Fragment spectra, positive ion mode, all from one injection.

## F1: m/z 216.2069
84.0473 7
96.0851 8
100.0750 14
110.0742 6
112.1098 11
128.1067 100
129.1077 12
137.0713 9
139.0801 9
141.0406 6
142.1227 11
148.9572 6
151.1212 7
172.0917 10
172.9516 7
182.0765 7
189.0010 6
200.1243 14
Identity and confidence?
Fragment formulas: 128.1067 C7H14NO+, 100.0750 C5H10NO+. Ion C11H26N3O+, likely [M+H]+ of C11H25N3O; structure open. RT = 0.3 min.
Candidates for C11H25N3O [M+H]+, with the chance of each: 11% CCCC(=O)NCCCNCCCCN (in silico); 3% CCCC(=O)NCCCCNCCCN (in silico); 86% not listed

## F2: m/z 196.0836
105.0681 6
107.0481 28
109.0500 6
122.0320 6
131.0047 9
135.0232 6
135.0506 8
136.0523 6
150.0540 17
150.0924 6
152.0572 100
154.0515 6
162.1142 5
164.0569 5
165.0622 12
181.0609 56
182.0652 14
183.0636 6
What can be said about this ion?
Tentative composition C7H10N5O2+. This spectrum alone may not be enough to confirm it. RT = 0.5 min

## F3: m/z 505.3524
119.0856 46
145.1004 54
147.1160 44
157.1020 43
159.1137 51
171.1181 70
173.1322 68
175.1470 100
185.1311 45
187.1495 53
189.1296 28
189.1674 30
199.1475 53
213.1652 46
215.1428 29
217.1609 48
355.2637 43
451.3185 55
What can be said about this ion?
Main product ions: 451.3185 C30H43O3+, 173.1322 C13H17+. Ion formula C30H49O6+; adduct and structure open. RT = 4.7 min

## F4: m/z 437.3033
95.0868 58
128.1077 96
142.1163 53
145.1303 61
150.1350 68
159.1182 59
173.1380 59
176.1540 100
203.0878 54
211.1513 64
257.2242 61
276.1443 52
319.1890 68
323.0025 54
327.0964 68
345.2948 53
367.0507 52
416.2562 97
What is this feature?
Tentative composition C29H41O3+. A better scan would help confirm this. RT = 5.7 min

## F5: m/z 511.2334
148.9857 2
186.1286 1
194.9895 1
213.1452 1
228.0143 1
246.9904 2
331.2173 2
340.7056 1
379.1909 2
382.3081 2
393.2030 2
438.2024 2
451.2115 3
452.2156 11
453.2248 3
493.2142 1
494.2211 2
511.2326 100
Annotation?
Precursor loses C2H4O2 to 451.2115, C5H8O4 to 379.1909. RT = 6.6 min

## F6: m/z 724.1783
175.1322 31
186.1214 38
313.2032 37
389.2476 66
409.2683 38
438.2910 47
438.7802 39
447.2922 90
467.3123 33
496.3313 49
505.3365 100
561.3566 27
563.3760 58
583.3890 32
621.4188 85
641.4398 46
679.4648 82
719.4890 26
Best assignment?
Not annotated. RT = 10.9 min

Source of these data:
Organism or sample type: Mus musculus
Mass spectrometer: impact
Material: caecum tissue
Health: healthy
Method: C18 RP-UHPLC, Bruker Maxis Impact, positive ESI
Extract: methanol-water (1:1)
Dataset: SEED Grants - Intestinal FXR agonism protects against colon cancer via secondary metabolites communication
